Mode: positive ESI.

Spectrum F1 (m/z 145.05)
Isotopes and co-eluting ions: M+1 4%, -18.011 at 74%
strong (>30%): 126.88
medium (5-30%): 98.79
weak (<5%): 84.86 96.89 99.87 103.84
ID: Tentative composition C6H9O4+. The call may need more than this one scan. Retention time: 3511 s. CE 35.

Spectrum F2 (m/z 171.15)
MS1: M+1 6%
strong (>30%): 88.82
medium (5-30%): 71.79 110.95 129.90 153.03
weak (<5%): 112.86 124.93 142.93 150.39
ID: Tentative composition C9H19N2O+. The call may need more than this one scan. Retention time: 3503 s. CE 35.

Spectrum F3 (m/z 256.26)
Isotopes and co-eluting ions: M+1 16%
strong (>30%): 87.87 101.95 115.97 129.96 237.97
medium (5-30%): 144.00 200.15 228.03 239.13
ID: Tentative composition C16H34NO+. The call may need more than this one scan. Retention time: 3572 s. CE 35.

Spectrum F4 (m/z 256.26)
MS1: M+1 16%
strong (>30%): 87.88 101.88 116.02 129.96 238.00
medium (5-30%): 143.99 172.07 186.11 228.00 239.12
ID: Tentative composition C16H34NO+. The call may need more than this one scan. Retention time: 3569 s. CE 35.

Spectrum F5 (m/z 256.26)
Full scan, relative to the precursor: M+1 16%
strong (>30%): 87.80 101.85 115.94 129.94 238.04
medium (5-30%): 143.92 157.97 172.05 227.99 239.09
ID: Tentative composition C16H34NO+. The call may need more than this one scan. Retention time: 3567 s. CE 35.

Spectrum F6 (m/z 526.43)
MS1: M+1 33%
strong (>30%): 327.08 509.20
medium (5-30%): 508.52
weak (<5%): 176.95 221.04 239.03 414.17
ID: Tentative composition C27H60NO8+. The call may need more than this one scan. Retention time: 3459 s. CE 35.

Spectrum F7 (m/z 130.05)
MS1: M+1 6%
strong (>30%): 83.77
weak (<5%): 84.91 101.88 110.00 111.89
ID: Tentative composition C5H8NO3+. The call may need more than this one scan. Retention time: 3472 s. CE 35.

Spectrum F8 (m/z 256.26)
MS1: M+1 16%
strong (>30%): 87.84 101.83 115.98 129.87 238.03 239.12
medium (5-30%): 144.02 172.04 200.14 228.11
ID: Tentative composition C16H34NO+. The call may need more than this one scan. Retention time: 3574 s. CE 35.

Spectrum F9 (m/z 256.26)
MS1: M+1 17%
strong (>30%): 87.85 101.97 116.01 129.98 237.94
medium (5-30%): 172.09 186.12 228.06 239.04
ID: Tentative composition C16H34NO+. The call may need more than this one scan. Retention time: 3577 s. CE 35.

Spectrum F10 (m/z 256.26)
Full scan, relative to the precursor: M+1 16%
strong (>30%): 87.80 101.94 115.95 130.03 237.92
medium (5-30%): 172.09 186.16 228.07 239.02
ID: Tentative composition C16H34NO+. The call may need more than this one scan. Retention time: 3576 s. CE 35.

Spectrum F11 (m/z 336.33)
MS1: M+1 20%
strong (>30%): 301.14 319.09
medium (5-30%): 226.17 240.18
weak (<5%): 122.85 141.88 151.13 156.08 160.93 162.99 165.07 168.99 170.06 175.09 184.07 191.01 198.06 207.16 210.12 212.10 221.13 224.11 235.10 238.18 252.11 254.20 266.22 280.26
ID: Tentative composition C22H42NO+. The call may need more than this one scan. Retention time: 3444 s. CE 35.

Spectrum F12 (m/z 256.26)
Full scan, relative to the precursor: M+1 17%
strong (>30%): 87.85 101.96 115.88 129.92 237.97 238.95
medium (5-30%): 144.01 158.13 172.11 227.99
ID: Tentative composition C16H34NO+. The call may need more than this one scan. Retention time: 3565 s. CE 35.

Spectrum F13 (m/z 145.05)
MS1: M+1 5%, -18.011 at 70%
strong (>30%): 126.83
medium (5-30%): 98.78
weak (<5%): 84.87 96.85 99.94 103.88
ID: Tentative composition C6H9O4+. The call may need more than this one scan. Retention time: 3482 s. CE 35.

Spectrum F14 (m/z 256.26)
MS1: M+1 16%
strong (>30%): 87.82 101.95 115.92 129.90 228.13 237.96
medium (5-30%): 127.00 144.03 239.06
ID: Tentative composition C16H34NO+. The call may need more than this one scan. Retention time: 3566 s. CE 35.

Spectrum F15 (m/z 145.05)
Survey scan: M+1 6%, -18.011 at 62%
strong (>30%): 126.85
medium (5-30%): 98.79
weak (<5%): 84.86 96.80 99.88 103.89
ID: Tentative composition C6H9O4+. The call may need more than this one scan. Retention time: 3484 s. CE 35.

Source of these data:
Organism listed for the study: Solanum lycopersicum
Mass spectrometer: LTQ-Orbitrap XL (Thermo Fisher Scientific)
Sample: organism: Solanum lycopersicum; dev stage: stage 3 fruit; isolate: KTP001
Dataset: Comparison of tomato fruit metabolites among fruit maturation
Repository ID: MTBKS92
